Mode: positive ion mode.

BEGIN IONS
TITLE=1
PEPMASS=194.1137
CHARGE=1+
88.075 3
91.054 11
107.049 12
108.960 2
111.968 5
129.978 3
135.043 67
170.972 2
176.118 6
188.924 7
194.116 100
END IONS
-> Best ion formula, uncertain: C11H16NO2+. (p = 0.78). Retention 0.6 min.
Fragment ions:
  194.116 C11H16NO2+ (precursor)
  135.043 C8H7O2+ loss of C3H9N
  107.049 C7H7O+ loss of C4H9NO
  91.054 C7H7+

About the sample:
Sample origin: Cucumis melo
Acquired on: Q Exactive
Treatment: TasA
Material: seed radicle
Data set: Bacterized roots 3 (missing samples)
Accession: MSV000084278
